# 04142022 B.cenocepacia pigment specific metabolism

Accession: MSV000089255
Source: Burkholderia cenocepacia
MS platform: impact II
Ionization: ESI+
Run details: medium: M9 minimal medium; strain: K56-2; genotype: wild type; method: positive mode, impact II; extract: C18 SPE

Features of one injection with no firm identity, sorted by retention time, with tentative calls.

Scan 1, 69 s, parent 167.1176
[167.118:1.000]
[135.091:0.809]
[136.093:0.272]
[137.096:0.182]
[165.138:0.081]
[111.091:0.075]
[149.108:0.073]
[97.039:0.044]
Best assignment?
Likely formula C9H14N2O ([M+H]+, ion C9H15N2O+). (p = 0.85).
Peaks: 97.039 C4H5N2O+ (loss of C5H10) | 111.091 C6H11N2+ (loss of C3H4O) | 135.091 C8H11N2+ (loss of CH4O) | 149.108 C9H13N2+ (loss of H2O) | 167.118 C9H15N2O+ (precursor)

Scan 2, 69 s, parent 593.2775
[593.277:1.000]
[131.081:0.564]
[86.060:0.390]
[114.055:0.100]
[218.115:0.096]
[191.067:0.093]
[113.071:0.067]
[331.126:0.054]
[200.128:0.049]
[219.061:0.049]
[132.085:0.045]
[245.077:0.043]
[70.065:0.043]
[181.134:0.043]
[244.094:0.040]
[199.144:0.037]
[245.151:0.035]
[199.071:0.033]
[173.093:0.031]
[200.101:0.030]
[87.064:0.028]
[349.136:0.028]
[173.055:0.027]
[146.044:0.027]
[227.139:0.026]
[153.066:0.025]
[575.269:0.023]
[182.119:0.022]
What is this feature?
Likely formula C23H40N6O12 ([M+H]+, ion C23H41N6O12+). (p = 0.81).
Peaks: 70.065 C4H8N+ | 86.060 C4H8NO+ | 113.071 C5H9N2O+ | 114.055 C5H8NO2+ | 146.044 C5H8NO4+ | 153.066 C7H9N2O2+ | 173.093 C7H13N2O3+ | 181.134 C10H17N2O+ | 199.071 C8H11N2O4+ | 199.144 C10H19N2O2+ | 200.128 C10H18NO3+ | 227.139 C11H19N2O3+ | 244.094 C9H14N3O5+ | 245.077 C9H13N2O6+ | 245.151 C12H17N6+ | 349.136 C12H21N4O8+ | 575.269 C23H39N6O11+ (loss of H2O) | 593.277 C23H41N6O12+ (precursor)

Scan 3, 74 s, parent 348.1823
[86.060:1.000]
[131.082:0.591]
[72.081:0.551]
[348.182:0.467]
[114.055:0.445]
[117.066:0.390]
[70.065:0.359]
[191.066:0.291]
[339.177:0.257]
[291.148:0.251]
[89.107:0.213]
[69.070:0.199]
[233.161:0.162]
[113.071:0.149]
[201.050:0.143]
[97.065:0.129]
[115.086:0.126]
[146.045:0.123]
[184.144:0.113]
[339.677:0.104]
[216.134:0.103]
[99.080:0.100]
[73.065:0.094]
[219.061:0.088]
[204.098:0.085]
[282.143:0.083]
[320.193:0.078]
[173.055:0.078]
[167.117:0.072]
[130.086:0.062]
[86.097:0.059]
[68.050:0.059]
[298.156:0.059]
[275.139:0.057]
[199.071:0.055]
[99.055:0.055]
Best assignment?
Small ions: 146.045 C5H8NO4+, 130.086 C6H12NO2+, 117.066 C4H9N2O2+, 114.055 C5H8NO2+, 113.071 C5H9N2O+, 99.080 C6H11O+, 99.055 C4H7N2O+, 97.065 C6H9O+, 89.107 C4H13N2+, 86.097 C5H12N+, 86.060 C4H8NO+, 73.065 C4H9O+, 72.081 C4H10N+, 70.065 C4H8N+, 69.070 C5H9+.

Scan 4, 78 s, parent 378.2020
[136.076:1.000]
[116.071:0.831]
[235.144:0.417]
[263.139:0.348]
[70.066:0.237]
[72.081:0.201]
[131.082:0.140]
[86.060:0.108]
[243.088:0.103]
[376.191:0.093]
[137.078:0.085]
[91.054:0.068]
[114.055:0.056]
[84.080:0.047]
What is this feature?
[M+H]+ of C19H27N3O5; a weak lead is Tyr-Val-Pro, CC(C)C(NC(=O)C(N)Cc1ccc(O)cc1)C(=O)N1CCCC1C(=O)O or something close to it. Likely class: Carboxylic acids and derivatives. (p = 0.52).
Peaks: 70.066 C4H8N+ | 72.081 C4H10N+ | 84.080 C5H10N+ | 86.060 C4H8NO+ | 91.054 C7H7+ | 114.055 C5H8NO2+ | 116.071 C5H10NO2+ | 136.076 C8H10NO+ | 235.144 C13H19N2O2+ | 243.088 C14H13NO3+• | 263.139 C14H19N2O3+
Structure candidates for C19H27N3O5 [M+H]+, most likely first: 27% Val-Tyr-Pro, CC(C)C(N)C(=O)NC(Cc1ccc(O)cc1)C(=O)N1CCCC1C(=O)O | 20% Tyr-Val-Pro, CC(C)C(NC(=O)C(N)Cc1ccc(O)cc1)C(=O)N1CCCC1C(=O)O | 53% not listed

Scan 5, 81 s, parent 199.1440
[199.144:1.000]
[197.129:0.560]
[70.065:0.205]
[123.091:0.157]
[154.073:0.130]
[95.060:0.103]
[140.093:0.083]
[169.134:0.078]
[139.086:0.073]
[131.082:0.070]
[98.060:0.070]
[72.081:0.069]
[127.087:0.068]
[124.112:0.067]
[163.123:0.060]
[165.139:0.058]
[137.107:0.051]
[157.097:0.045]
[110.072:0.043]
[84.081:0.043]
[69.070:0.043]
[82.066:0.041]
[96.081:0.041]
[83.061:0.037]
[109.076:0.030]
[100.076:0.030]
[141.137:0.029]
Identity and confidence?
Likely formula C10H18N2O2 ([M+H]+, ion C10H19N2O2+). (p = 0.79).
Peaks: 69.070 C5H9+ | 70.065 C4H8N+ | 72.081 C4H10N+ | 82.066 C5H8N+ | 83.061 C4H7N2+ | 84.081 C5H10N+ | 95.060 C5H7N2+ | 96.081 C6H10N+ | 98.060 C5H8NO+ | 100.076 C5H10NO+ (loss of C5H9NO) | 109.076 C6H9N2+ (loss of C4H10O2) | 123.091 C7H11N2+ (loss of C3H8O2) | 124.112 C8H14N+ (loss of C2H5NO2) | 127.087 C6H11N2O+ (loss of C4H8O) | 137.107 C8H13N2+ (loss of C2H6O2) | 139.086 C7H11N2O+ (loss of C3H8O) | 157.097 C7H13N2O2+ (loss of C3H6) | 163.123 C10H15N2+ (loss of 2 H2O) | 169.134 C9H17N2O+ (loss of CH2O) | 199.144 C10H19N2O2+ (precursor)
Structure candidates for C10H18N2O2 [M+H]+, most likely first: 6% Cc1c(C(C)C)n(O)c(C(C)C)[n+]1[O-] | 4% CC1CC(=NO)C(C(C)C)CC1=NO | 90% not listed

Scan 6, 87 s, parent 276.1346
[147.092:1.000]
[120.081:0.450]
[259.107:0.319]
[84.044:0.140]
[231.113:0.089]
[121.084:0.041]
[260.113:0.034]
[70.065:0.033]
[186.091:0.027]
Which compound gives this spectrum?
[M+H]+ of C14H17N3O3; a weak lead is Cyclo(S-Phe-S-Gln), NC(=O)CCC1NC(=O)C(Cc2ccccc2)NC1=O or something close to it. Likely class: Carboxylic acids and derivatives. (p = 0.70).
Peaks: 84.044 C4H6NO+ | 120.081 C8H10N+ | 147.092 C9H11N2+ | 231.113 C13H15N2O2+ (loss of CH3NO) | 259.107 C14H15N2O3+ (loss of NH3)
Structure candidates for C14H17N3O3 [M+H]+, most likely first: 70% Cyclo(S-Phe-S-Gln), NC(=O)CCC1NC(=O)C(Cc2ccccc2)NC1=O | 30% not listed

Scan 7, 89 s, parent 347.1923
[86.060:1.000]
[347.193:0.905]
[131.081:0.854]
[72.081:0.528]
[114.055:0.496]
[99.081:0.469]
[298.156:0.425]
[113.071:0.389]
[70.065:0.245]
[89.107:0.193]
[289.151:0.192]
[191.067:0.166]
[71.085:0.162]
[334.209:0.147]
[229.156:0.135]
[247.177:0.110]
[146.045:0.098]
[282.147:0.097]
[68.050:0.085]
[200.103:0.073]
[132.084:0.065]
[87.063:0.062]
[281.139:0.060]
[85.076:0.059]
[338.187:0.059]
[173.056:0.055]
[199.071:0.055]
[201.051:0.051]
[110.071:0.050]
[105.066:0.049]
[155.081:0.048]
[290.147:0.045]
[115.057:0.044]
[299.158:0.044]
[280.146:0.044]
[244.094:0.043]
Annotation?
Tentative formulas, best first: C14H27N4O6+ (80% of fragment height). Small ions: 173.056 C6H9N2O4+, 114.055 C5H8NO2+, 113.071 C5H9N2O+, 110.071 C5H8N3+, 99.081 C6H11O+, 89.107 C4H13N2+, 86.060 C4H8NO+, 85.076 C4H9N2+, 72.081 C4H10N+, 71.085 C5H11+, 70.065 C4H8N+, 68.050 C4H6N+.

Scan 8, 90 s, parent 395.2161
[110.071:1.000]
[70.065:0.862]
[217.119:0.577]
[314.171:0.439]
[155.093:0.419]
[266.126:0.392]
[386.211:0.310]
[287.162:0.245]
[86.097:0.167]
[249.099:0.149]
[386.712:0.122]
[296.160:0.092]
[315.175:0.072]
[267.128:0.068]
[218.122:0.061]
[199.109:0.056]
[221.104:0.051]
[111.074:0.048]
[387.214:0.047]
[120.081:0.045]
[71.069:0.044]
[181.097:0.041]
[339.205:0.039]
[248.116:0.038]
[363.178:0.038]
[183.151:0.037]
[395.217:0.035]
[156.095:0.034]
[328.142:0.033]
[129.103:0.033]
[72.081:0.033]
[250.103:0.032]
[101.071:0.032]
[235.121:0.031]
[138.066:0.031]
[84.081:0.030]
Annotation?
Tentative formulas, best first: C19H28N6NaO2+ (76% of fragment height). Small ions: 155.093 C6H11N4O+, 110.071 C5H8N3+, 86.097 C5H12N+, 70.065 C4H8N+.

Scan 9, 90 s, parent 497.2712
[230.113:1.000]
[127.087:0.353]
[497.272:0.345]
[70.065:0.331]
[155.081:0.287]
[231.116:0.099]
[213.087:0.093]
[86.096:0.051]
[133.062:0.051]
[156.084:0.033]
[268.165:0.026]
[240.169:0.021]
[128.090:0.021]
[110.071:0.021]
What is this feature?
[M+H]+ of C22H36N6O7; a weak lead is CCC(C)C(NC(=O)C1CCCN1C(=O)CN)C(=O)N1CCCC1C(=O)NC(CC(N)=O)C(=O)O or something close to it. Likely class: Polypeptides. (p = 0.52).
Peaks: 70.065 C4H8N+ | 86.096 C5H12N+ | 127.087 C6H11N2O+ | 133.062 C4H9N2O3+ | 155.081 C7H11N2O2+ | 230.113 C9H16N3O4+ | 497.272 C22H37N6O7+ (precursor)
Structure candidates for C22H36N6O7 [M+H]+, most likely first: 20% CCC(C)C(NC(=O)C1CCCN1C(=O)CN)C(=O)N1CCCC1C(=O)NC(CC(N)=O)C(=O)O | 6% CC(C)CC(NC(=O)C1CCCN1C(=O)CN)C(=O)N1CCCC1C(=O)NC(CC(N)=O)C(=O)O (in silico) | 74% not listed

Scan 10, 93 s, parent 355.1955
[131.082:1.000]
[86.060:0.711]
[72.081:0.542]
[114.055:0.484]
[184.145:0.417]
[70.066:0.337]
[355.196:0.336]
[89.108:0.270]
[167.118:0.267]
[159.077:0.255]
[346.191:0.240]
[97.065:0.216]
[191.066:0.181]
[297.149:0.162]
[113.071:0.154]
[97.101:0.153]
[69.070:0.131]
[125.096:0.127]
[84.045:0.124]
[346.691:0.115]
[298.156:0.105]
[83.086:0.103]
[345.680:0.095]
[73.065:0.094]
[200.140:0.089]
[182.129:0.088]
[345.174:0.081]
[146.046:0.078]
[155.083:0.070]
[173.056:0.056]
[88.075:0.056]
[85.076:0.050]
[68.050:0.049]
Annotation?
Small ions: 167.118 C9H15N2O+, 146.046 C6H4N5+, 125.096 C8H13O+, 114.055 C5H8NO2+, 113.071 C5H9N2O+, 97.101 C7H13+, 97.065 C6H9O+, 89.108 C4H13N2+, 88.075 C4H10NO+, 86.060 C4H8NO+, 84.045 C4H6NO+, 83.086 C6H11+, 73.065 C4H9O+, 72.081 C4H10N+, 70.066 C4H8N+, 69.070 C5H9+.

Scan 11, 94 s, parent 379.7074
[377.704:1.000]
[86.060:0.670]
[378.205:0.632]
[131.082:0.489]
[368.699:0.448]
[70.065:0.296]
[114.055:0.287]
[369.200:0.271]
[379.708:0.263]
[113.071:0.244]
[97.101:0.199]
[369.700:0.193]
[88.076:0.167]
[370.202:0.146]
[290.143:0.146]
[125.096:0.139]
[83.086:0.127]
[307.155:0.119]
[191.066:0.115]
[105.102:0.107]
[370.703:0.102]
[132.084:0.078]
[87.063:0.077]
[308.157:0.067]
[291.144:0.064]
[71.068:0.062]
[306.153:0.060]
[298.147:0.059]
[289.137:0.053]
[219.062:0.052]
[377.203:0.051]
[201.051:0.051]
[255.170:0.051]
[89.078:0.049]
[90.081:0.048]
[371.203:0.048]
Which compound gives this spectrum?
Small ions: 125.096 C8H13O+, 114.055 C5H8NO2+, 113.071 C5H9N2O+, 105.102 C4H13N2O+, 97.101 C7H13+, 88.076 C4H10NO+, 86.060 C4H8NO+, 83.086 C6H11+, 70.065 C4H8N+.

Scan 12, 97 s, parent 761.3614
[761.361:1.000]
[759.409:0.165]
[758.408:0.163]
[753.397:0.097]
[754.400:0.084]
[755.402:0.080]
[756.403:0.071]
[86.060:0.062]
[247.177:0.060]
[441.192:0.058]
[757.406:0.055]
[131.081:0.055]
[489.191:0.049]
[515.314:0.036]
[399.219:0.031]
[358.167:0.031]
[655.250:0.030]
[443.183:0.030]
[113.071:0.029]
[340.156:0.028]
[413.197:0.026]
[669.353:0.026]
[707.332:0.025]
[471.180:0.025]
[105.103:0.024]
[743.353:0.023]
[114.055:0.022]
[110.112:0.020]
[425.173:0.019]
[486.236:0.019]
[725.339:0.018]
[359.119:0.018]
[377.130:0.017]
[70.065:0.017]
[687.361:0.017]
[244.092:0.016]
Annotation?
Losses from the precursor: H2O to 743.353, 2 H2O to 725.339, 3 H2O to 707.332, C2H2O3 to 687.361. Small ions: 114.055 C5H8NO2+, 113.071 C5H9N2O+, 105.103 C4H13N2O+, 86.060 C4H8NO+, 70.065 C4H8N+.

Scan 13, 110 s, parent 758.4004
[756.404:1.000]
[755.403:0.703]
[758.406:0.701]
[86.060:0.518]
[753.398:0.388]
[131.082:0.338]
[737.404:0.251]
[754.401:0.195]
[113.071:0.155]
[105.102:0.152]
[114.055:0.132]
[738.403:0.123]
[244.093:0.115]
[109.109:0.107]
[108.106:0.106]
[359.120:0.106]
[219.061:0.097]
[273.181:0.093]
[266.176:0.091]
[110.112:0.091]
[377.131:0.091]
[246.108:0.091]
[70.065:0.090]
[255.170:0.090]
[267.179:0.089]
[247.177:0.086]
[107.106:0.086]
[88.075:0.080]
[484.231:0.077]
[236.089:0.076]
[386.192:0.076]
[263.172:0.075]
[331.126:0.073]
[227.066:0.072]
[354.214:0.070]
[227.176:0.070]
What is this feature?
Small ions: 114.055 C5H8NO2+, 113.071 C5H9N2O+, 105.102 C4H13N2O+, 88.075 C4H10NO+, 86.060 C4H8NO+, 70.065 C4H8N+.

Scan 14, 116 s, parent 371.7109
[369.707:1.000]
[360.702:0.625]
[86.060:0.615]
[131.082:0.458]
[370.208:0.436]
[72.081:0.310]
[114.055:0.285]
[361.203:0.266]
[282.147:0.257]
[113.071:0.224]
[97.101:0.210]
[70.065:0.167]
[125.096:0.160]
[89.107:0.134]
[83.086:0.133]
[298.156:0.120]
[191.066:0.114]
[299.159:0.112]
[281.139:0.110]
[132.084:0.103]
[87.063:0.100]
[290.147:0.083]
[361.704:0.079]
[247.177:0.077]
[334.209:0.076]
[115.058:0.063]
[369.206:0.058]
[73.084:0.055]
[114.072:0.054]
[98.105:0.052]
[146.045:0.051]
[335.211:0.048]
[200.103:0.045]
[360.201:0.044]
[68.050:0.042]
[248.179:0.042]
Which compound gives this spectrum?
Small ions: 146.045 C5H8NO4+, 125.096 C8H13O+, 114.055 C5H8NO2+, 113.071 C5H9N2O+, 97.101 C7H13+, 89.107 C4H13N2+, 86.060 C4H8NO+, 83.086 C6H11+, 72.081 C4H10N+, 70.065 C4H8N+.

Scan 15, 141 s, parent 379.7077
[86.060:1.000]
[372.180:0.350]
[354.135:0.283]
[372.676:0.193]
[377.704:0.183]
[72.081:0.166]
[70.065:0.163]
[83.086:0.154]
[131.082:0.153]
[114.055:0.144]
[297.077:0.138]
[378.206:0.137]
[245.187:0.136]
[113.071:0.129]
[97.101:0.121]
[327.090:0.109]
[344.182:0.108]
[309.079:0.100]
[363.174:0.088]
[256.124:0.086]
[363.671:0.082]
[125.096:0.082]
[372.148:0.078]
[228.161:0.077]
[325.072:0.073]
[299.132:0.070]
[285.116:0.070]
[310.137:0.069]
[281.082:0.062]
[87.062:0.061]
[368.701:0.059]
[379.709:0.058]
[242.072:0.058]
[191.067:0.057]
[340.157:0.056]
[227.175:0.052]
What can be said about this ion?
Small ions: 125.096 C8H13O+, 114.055 C5H8NO2+, 113.071 C5H9N2O+, 97.101 C7H13+, 86.060 C4H8NO+, 83.086 C6H11+, 72.081 C4H10N+, 70.065 C4H8N+.
